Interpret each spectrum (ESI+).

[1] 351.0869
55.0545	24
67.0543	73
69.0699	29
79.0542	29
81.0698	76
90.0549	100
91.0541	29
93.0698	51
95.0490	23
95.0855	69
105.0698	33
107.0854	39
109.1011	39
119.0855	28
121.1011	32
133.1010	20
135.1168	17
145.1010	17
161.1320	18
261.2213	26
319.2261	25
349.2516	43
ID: Low-mass fragments fit 145.1010 C11H13+, 135.1168 C10H15+, 133.1010 C10H13+, 121.1011 C9H13+, 119.0855 C9H11+, 109.1011 C8H13+, 107.0854 C8H11+, 105.0698 C8H9+, 95.0855 C7H11+, 93.0698 C7H9+, 91.0541 C7H7+, 90.0549 C3H8NO2+, 81.0698 C6H9+, 79.0542 C6H7+, 69.0699 C5H9+, 67.0543 C5H7+, 55.0545 C4H7+. Often a marker: 91.0541 (benzyl or tropylium); isomers are possible. Formula: undetermined. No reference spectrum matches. Observed at 431 s.

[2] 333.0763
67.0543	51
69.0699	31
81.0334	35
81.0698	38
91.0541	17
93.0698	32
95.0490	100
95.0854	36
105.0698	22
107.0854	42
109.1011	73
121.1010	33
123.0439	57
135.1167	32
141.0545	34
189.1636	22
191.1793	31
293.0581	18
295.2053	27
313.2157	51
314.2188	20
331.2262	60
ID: Ion formula probably C20H13O5+. This spectrum alone may not be enough to confirm it. Observed at 431 s.

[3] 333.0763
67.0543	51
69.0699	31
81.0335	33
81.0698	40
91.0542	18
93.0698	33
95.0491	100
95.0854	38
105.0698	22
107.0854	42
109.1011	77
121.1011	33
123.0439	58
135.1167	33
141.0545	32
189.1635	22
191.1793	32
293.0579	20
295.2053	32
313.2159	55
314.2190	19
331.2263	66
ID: Ion formula probably C20H13O5+. This spectrum alone may not be enough to confirm it. Observed at 431 s.

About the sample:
Acquired on: Q Exactive
Study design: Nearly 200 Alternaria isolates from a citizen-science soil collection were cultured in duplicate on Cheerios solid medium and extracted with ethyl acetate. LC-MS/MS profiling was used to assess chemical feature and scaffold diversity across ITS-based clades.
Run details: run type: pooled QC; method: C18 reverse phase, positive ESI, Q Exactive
Project: Chemical and Genetic Fungal Diversity
Keywords: LCMS, ALTERNARIA
